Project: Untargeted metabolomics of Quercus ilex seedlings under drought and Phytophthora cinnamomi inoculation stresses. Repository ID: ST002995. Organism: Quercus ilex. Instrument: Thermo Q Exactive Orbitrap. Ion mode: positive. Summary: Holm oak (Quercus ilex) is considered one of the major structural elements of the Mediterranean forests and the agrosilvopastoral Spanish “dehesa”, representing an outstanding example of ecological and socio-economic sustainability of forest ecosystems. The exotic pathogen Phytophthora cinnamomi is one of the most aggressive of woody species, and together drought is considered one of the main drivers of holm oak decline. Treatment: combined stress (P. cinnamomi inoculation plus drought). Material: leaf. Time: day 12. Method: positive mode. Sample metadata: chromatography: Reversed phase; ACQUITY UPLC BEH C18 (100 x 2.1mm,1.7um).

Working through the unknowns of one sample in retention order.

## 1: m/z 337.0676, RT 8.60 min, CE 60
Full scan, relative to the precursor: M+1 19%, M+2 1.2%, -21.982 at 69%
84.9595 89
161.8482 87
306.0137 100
Ion formula probably C17H14NaO6+.

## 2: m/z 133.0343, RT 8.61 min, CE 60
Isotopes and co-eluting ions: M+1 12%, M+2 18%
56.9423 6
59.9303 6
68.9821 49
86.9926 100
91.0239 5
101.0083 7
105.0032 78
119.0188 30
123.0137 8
Reads as magnesium adduct ion (MgC3H9O4+).

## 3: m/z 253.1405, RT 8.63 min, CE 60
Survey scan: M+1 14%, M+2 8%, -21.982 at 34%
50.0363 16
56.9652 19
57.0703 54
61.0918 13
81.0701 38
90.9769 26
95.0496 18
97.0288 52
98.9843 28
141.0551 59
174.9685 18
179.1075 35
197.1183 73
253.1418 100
Ion formula probably C12H22NaO4+. This spectrum alone may not be enough to confirm it.
Fragment ions: 57.0703: C4H9+; 81.0701: C6H9+; 95.0496: C6H7O+; 97.0288: C5H5O2+; 141.0551: C7H9O3+; 179.1075: C11H15O2+; 253.1418: C12H22NaO4+ (precursor)

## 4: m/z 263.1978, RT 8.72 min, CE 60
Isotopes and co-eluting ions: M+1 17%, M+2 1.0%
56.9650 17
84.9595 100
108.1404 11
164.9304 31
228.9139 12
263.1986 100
Reads as inorganic or metal-containing ion. A better scan would help confirm this.

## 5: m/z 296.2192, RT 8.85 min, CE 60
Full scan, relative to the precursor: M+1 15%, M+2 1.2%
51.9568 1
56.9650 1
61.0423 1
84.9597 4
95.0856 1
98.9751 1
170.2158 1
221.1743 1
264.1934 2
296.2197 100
Neutral losses: CH4O to 264.1934. By mass alone: 95.0856 C7H11+.

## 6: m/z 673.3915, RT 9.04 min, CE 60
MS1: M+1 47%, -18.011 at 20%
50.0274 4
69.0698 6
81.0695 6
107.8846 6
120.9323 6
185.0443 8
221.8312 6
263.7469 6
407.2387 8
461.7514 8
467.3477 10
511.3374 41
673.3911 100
Ion formula probably C36H58NaO10+.

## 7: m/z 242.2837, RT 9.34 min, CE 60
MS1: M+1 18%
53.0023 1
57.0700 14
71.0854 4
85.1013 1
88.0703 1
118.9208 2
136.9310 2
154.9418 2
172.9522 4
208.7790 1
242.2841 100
The ion is C16H36N+. A better scan would help confirm this.
Fragment ions: 57.0700: C4H9+; 71.0854: C5H11+; 85.1013: C6H13+; 242.2841: C16H36N+ (precursor)

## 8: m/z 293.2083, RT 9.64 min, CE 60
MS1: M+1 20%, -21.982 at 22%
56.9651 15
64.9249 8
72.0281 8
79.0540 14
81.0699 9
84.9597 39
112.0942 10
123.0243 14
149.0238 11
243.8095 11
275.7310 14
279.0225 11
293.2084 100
By mass alone: 81.0699 C6H9+, 79.0540 C6H7+.

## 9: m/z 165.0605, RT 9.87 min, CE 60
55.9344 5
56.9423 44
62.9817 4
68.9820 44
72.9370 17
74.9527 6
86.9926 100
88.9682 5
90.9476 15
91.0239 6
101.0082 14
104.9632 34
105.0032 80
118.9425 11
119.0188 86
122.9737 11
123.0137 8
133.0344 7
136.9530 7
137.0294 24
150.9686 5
Reads as magnesium adduct ion (MgC4H13O5+). The spectrum may be mixed.

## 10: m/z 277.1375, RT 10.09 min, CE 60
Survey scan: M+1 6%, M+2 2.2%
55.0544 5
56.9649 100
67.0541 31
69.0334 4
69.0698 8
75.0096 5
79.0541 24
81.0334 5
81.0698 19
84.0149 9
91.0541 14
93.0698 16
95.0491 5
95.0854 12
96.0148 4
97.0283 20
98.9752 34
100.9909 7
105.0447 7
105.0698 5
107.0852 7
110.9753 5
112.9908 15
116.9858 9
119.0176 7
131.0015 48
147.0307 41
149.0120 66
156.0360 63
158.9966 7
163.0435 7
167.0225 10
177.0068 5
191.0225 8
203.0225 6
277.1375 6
Reads as multiply charged ion. Another ion of the same compound would help confirm this.

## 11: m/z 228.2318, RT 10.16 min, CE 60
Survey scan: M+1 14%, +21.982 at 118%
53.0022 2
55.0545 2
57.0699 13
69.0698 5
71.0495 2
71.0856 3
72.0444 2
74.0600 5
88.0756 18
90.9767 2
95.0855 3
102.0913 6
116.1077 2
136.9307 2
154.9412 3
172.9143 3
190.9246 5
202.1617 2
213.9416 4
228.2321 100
Likely Tetradecanamide, CCCCCCCCCCCCCC(N)=O or a close isomer (C14H29NO, [M+H]+). Likely class: Fatty Acyls.
Fragment ions: 55.0545: C4H7+; 57.0699: C4H9+; 69.0698: C5H9+; 71.0495: C4H7O+; 71.0856: C5H11+; 72.0444: C3H6NO+; 74.0600: C3H8NO+; 88.0756: C4H10NO+; 95.0855: C7H11+; 102.0913: C5H12NO+; 116.1077: C6H14NO+; 228.2321: C14H30NO+ (precursor)
Structure candidates for C14H29NO [M+H]+, most likely first: Tetradecanamide, CCCCCCCCCCCCCC(N)=O (88%); something else (12%)

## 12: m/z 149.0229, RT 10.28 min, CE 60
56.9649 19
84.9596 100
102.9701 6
Reads as calcium adduct ion (CaC2H9N2O3+). The spectrum may be mixed.

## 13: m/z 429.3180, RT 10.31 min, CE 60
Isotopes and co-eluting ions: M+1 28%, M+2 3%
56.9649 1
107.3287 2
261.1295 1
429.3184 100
Ion formula probably C22H46NaO6+.

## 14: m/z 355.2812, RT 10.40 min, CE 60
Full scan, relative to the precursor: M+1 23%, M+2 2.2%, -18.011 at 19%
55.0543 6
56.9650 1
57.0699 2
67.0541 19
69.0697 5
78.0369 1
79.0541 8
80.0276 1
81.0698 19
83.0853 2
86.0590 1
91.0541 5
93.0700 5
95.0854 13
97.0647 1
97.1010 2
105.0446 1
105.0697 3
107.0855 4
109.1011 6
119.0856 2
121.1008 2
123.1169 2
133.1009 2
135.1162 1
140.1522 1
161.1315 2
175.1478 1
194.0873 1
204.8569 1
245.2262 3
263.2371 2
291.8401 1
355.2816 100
Ranked ion formulas (unconfirmed): C19H40NaO4+ (97% of fragment height); C17H35N6O2+ (90% of fragment height). By mass alone: 133.1009 C10H13+, 123.1169 C9H15+, 121.1008 C9H13+, 119.0856 C9H11+, 109.1011 C8H13+, 107.0855 C8H11+, 105.0697 C8H9+, 105.0446 C6H5N2+, 97.1010 C7H13+, 97.0647 C6H9O+, 95.0854 C7H11+, 93.0700 C7H9+, 91.0541 C7H7+, 83.0853 C6H11+, 81.0698 C6H9+, 79.0541 C6H7+, 69.0697 C5H9+, 67.0541 C5H7+, 57.0699 C4H9+, 55.0543 C4H7+. Often a marker: 91.0541 (benzyl or tropylium); isomers are possible.

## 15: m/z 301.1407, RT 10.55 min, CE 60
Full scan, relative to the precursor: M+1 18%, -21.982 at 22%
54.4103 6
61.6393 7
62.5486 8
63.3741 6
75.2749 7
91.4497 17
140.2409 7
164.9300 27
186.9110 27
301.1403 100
The ion is C16H22NaO4+. Another ion of the same compound would help confirm this.

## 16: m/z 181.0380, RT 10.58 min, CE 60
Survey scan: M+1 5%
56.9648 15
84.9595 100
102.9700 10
Reads as inorganic or metal-containing ion.
